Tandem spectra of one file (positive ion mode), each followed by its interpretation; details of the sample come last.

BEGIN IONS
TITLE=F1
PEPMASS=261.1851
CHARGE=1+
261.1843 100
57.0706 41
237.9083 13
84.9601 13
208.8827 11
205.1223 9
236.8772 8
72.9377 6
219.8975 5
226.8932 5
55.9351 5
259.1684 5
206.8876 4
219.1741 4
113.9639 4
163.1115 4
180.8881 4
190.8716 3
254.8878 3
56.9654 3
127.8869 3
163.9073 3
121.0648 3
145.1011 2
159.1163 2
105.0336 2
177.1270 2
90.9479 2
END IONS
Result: Ion formula probably C17H25O2+. Elutes at 7.3 min.

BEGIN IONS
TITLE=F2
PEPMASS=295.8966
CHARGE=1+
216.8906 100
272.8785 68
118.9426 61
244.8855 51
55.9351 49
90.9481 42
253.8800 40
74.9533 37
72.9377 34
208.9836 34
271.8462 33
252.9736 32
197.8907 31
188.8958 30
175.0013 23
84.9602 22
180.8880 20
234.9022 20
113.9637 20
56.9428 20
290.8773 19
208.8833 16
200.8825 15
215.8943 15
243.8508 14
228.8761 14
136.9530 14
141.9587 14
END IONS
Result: Reads as inorganic or metal-containing ion. Elutes at 7.3 min.

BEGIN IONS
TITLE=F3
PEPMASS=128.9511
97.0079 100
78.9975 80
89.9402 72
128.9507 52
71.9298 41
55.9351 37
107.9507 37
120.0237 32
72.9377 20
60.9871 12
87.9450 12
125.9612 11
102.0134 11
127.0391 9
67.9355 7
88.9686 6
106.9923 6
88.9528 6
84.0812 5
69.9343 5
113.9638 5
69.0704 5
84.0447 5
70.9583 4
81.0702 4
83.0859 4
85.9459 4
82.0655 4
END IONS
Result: Ion formula probably C2H3Cl2O2+. This scan alone may not settle the call. Much of the strong signal is not assigned to this ion. Elutes at 7.3 min.

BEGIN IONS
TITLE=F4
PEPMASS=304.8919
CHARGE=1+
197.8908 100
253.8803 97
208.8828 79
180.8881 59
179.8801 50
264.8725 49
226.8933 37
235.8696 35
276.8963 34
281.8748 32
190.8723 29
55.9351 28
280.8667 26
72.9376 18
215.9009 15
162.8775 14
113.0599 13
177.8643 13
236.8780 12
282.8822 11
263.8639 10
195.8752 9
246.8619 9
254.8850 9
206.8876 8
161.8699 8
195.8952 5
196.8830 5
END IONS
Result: Reads as inorganic or metal-containing ion. Elutes at 7.3 min.

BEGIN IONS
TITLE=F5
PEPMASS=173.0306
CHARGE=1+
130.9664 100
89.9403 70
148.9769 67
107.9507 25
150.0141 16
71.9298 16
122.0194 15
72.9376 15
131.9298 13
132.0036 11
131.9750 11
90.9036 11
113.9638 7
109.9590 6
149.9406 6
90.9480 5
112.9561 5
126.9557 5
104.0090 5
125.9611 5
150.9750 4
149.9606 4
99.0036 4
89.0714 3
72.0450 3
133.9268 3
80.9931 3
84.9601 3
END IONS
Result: Reads as inorganic or metal-containing ion. Elutes at 7.3 min.

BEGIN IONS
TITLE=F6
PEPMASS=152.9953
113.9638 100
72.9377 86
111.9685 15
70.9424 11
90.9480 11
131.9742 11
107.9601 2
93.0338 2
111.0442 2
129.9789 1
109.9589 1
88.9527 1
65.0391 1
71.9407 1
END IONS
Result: Reads as inorganic or metal-containing ion. Elutes at 7.3 min.

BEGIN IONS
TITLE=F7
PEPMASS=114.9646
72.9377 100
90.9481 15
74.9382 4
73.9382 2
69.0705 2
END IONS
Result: Reads as inorganic or metal-containing ion. Elutes at 7.3 min.

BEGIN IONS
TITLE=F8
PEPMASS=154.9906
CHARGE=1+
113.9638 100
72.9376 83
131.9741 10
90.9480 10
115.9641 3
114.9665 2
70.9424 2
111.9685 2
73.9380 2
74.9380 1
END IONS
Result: Reads as inorganic or metal-containing ion. Elutes at 7.3 min.

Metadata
MS platform: Q Exactive Plus
Study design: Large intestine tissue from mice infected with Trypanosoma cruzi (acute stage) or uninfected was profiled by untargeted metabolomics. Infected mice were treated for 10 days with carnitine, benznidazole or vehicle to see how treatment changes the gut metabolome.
Sample metadata: method: C8 reverse phase, positive mode ddMS2, Q Exactive Plus; run type: standard
Data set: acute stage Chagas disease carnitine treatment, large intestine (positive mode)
